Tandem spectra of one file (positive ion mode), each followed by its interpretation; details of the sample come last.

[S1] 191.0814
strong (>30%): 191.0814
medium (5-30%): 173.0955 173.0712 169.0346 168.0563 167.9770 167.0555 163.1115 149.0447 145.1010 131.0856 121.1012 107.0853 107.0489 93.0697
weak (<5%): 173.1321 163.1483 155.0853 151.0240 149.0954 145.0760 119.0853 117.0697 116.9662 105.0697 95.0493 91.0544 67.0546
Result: Ion C10H11N2O2+, likely [M+H]+ of C10H10N2O2; structure open. Observed at 2.9 min.

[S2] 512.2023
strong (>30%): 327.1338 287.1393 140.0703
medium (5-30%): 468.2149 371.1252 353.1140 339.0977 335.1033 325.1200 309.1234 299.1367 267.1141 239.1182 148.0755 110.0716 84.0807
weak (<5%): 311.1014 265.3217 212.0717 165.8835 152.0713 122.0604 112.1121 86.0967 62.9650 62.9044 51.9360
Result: Tentative composition C26H30N3O8+. Estimated probability 0.75. Observed at 2.9 min.
Annotated peaks: 371.1252: C19H19N2O6+; 353.1140: C19H17N2O5+; 339.0977: C18H15N2O5+; 335.1033: C19H15N2O4+; 327.1338: C18H19N2O4+; 311.1014: C17H15N2O4+; 309.1234: C18H17N2O3+; 299.1367: C14H21NO6+•; 287.1393: C16H19N2O3+; 239.1182: C15H15N2O+; 152.0713: C8H10NO2+; 148.0755: C9H10NO+; 140.0703: C7H10NO2+; 122.0604: C7H8NO+; 112.1121: C7H14N+; 110.0716: C5H8N3+; 86.0967: C5H12N+; 84.0807: C5H10N+

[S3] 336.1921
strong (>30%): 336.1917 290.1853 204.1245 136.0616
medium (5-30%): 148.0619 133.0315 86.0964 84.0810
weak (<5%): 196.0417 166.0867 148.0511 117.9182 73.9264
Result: Low-mass fragments fit 166.0867 C9H12NO2+, 136.0616 C5H6N5+, 86.0964 C5H12N+, 84.0810 C5H10N+. Often a marker: 136.0616 (protonated adenine); isomers are possible. Observed at 2.9 min.

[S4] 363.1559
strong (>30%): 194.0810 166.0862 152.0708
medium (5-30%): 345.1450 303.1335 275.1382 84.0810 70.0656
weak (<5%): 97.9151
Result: Ion C18H23N2O6+, likely [M+H]+ of C18H22N2O6; structure open. A better scan would help confirm this. Estimated probability 0.74. Observed at 2.9 min.
Annotated peaks: 345.1450: C18H21N2O5+ (H2O lost); 303.1335: C16H19N2O4+ (C2H4O2 lost); 275.1382: C15H19N2O3+ (C3H4O3 lost); 194.0810: C10H12NO3+; 166.0862: C9H12NO2+; 152.0708: C8H10NO2+; 84.0810: C5H10N+; 70.0656: C4H8N+

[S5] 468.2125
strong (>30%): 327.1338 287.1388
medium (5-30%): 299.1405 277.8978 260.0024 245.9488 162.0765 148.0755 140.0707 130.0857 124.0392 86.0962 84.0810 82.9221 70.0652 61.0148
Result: Tentative formulas, best first: C25H30N3O6+ 0.79. If right, neutral C25H29N3O6, [M+H]+. Under C25H30N3O6+: fragments: 327.1338 C18H19N2O4+, 287.1388 C16H19N2O3+, 162.0765 C6H12NO4+, 148.0755 C9H10NO+, 140.0707 C7H10NO2+, 130.0857 C6H12NO2+, 124.0392 C6H6NO2+, 86.0962 C5H12N+, 84.0810 C5H10N+, 70.0652 C4H8N+. Observed at 2.9 min.

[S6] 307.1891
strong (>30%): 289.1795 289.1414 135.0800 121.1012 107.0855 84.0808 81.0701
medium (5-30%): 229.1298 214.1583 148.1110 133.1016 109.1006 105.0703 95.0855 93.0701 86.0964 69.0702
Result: Precursor loses H2O to 289.1795. Low-mass fragments fit 133.1016 C10H13+, 121.1012 C9H13+, 109.1006 C8H13+, 107.0855 C8H11+, 105.0703 C8H9+, 95.0855 C7H11+, 93.0701 C7H9+, 86.0964 C5H12N+, 84.0808 C5H10N+, 81.0701 C6H9+, 69.0702 C5H9+. Often a marker: 86.0964 (leucine or isoleucine immonium), 84.0808 (lysine or pipecolate immonium); isomers are possible. Observed at 2.9 min.

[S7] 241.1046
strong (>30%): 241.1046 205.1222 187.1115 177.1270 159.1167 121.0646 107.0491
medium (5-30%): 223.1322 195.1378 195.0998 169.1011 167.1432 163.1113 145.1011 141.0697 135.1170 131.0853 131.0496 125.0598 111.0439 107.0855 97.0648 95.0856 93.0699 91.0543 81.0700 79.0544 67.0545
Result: Tentative composition C10H18NaO5+. This ion alone may not settle the call. Observed at 3.0 min.

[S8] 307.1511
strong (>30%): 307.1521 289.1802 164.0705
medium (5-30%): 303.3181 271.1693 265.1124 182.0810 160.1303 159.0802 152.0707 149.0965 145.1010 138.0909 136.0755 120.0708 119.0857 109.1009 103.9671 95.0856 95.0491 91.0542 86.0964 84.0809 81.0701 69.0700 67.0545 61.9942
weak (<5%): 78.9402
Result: Tentative composition C15H24NaO5+. A better scan would help confirm this. Observed at 3.0 min.

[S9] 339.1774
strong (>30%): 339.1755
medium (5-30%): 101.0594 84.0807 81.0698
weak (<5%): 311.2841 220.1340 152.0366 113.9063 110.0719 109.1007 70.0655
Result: Low-mass fragments fit 109.1007 C8H13+, 84.0807 C5H10N+, 81.0698 C6H9+, 70.0655 C4H8N+. Often a marker: 84.0807 (lysine or pipecolate immonium), 70.0655 (proline immonium); isomers are possible. Observed at 3.0 min.

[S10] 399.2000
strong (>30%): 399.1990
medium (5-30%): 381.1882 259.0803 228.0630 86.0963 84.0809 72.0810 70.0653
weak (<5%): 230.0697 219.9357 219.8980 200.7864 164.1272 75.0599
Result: Low-mass fragments fit 86.0963 C5H12N+, 84.0809 C5H10N+, 72.0810 C4H10N+, 70.0653 C4H8N+. Often a marker: 86.0963 (leucine or isoleucine immonium), 84.0809 (lysine or pipecolate immonium), 70.0653 (proline immonium); isomers are possible. Observed at 3.0 min.

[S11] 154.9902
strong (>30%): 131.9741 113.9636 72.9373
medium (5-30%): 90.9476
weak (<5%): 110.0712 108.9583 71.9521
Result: Likely inorganic or metal-containing ion. Estimated probability 0.80. Observed at 3.0 min.

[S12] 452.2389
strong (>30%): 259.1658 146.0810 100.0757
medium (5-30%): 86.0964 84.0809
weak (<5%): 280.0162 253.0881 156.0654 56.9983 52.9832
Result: Ion C22H34N3O7+, likely [M+H]+ of C22H33N3O7; structure open. Class: Carboxylic acids and derivatives. Estimated probability 0.89. Observed at 3.0 min.
Annotated peaks: 259.1658: C12H23N2O4+; 156.0654: C7H10NO3+; 146.0810: C6H12NO3+; 100.0757: C5H10NO+; 86.0964: C5H12N+; 84.0809: C5H10N+

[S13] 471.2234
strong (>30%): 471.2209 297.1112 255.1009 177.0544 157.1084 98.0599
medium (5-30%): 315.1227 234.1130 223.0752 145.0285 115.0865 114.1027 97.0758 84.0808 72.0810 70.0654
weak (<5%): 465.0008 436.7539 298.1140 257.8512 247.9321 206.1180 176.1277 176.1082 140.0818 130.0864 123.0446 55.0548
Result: Tentative formulas, best first: C24H31N4O6+ 0.15. Low-mass fragments fit 157.1084 C6H13N4O+, 140.0818 C6H10N3O+, 130.0864 C6H12NO2+, 123.0446 C7H7O2+, 115.0865 C5H11N2O+, 98.0599 C5H8NO+, 97.0758 C5H9N2+, 84.0808 C5H10N+, 72.0810 C4H10N+, 70.0654 C4H8N+, 55.0548 C4H7+. Observed at 3.0 min.

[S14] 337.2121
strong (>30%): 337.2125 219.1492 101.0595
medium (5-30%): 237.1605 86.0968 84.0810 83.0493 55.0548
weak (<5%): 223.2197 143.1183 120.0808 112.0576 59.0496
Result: Tentative composition C18H29N2O4+. A better scan would help confirm this. Estimated probability 0.72. Observed at 3.0 min.
Annotated peaks: 337.2125: C18H29N2O4+ (precursor); 237.1605: C13H21N2O2+; 219.1492: C13H19N2O+; 143.1183: C7H15N2O+; 120.0808: C8H10N+; 101.0595: C5H9O2+; 86.0968: C5H12N+; 84.0810: C5H10N+; 83.0493: C5H7O+; 59.0496: C3H7O+; 55.0548: C4H7+

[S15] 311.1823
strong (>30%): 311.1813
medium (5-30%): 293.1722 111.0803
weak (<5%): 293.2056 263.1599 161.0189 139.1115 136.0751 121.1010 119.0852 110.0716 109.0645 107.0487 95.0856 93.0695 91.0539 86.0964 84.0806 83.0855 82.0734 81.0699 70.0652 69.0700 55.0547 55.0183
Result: Precursor loses H2O to 293.1722. Low-mass fragments fit 139.1115 C9H15O+, 121.1010 C9H13+, 119.0852 C9H11+, 111.0803 C7H11O+, 109.0645 C7H9O+, 93.0695 C7H9+, 91.0539 C7H7+, 86.0964 C5H12N+, 84.0806 C5H10N+, 83.0855 C6H11+, 81.0699 C6H9+, 70.0652 C4H8N+, 69.0700 C5H9+, 55.0547 C4H7+, 55.0183 C3H3O+. Observed at 3.0 min.

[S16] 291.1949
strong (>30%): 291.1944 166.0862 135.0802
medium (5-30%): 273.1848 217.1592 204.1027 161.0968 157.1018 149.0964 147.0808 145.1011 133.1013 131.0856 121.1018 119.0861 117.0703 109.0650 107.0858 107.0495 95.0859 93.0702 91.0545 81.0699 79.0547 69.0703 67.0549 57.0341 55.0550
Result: Composition C18H27O3+; not identified further. Estimated probability 1.00. Observed at 3.0 min.
Annotated peaks: 291.1944: C18H27O3+ (precursor); 273.1848: C18H25O2+ (H2O lost); 217.1592: C15H21O+ (C3H6O2 lost); 161.0968: C11H13O+; 157.1018: C12H13+; 149.0964: C10H13O+; 147.0808: C10H11O+; 145.1011: C11H13+; 135.0802: C9H11O+; 133.1013: C10H13+; 131.0856: C10H11+; 121.1018: C9H13+; 119.0861: C9H11+; 117.0703: C9H9+; 109.0650: C7H9O+; 107.0858: C8H11+; 107.0495: C7H7O+; 95.0859: C7H11+; 93.0702: C7H9+; 91.0545: C7H7+; 81.0699: C6H9+; 79.0547: C6H7+; 69.0703: C5H9+; 67.0549: C5H7+; 57.0341: C3H5O+; 55.0550: C4H7+

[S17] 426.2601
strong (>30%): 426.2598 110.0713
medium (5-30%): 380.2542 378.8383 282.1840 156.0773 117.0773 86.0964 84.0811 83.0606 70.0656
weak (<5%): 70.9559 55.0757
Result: Tentative formulas, best first: C21H36N3O6+ 0.53. If right, neutral C21H35N3O6, [M+H]+. Under C21H36N3O6+: assigned ions: 380.2542 C20H34N3O4+, 282.1840 C19H24NO+, 156.0773 C6H10N3O2+, 110.0713 C5H8N3+, 86.0964 C5H12N+, 84.0811 C5H10N+, 83.0606 C4H7N2+, 70.0656 C4H8N+. Precursor loses CH2O2 to 380.2542. Observed at 3.1 min.

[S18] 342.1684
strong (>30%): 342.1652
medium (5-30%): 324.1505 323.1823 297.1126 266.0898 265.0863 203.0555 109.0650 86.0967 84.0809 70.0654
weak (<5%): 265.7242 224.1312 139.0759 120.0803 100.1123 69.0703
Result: Low-mass fragments fit 139.0759 C8H11O2+, 120.0803 C8H10N+, 109.0650 C7H9O+, 100.1123 C6H14N+, 86.0967 C5H12N+, 84.0809 C5H10N+, 70.0654 C4H8N+, 69.0703 C5H9+. Often a marker: 120.0803 (phenylalanine immonium), 86.0967 (leucine or isoleucine immonium), 84.0809 (lysine or pipecolate immonium); isomers are possible. Observed at 3.1 min.

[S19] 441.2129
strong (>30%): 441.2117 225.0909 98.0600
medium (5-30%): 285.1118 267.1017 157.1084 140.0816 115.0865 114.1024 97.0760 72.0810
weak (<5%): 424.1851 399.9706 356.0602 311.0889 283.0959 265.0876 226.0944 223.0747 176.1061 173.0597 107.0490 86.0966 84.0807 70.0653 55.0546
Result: Ion C23H29N4O5+, likely [M+H]+ of C23H28N4O5; structure open. Estimated probability 0.77. Observed at 3.1 min.
Annotated peaks: 441.2117: C23H29N4O5+ (precursor); 285.1118: C17H17O4+; 267.1017: C17H15O3+; 225.0909: C15H13O2+; 157.1084: C6H13N4O+; 140.0816: C6H10N3O+; 115.0865: C5H11N2O+; 114.1024: C5H12N3+; 107.0490: C7H7O+; 98.0600: C5H8NO+; 97.0760: C5H9N2+; 86.0966: C5H12N+; 72.0810: C4H10N+; 70.0653: C4H8N+; 55.0546: C4H7+
Structure candidates for C23H28N4O5 [M+H]+, most likely first: N=C(N)NCCCCNC(=O)C1c2cc(CCC(=O)O)ccc2OC1c1ccc(O)cc1 (in silico) 0.13; N=C(N)NCCCCNC(=O)C1C(c2ccc(O)cc2)C(C(=O)O)C1c1ccc(O)cc1 (in silico) 0.03; something else 0.84

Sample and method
Organism or sample type: Mus musculus
MS platform: Q Exactive
Preparation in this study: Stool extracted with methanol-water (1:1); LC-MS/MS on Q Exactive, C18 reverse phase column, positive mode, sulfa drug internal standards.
Sleep: ad libitum
Strain: C57BL/6N
Latitude and longitude as deposited: 42.06 N, 87.67 W
Method: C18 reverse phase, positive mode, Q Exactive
Extract: methanol-water (1:1)
Time: post stress
Treatment: BBS (control)
Material: stool
Study: ONR Primary - Stool
Tags: sleep, GNPS, ONR, Stool, Metabolomics
Repository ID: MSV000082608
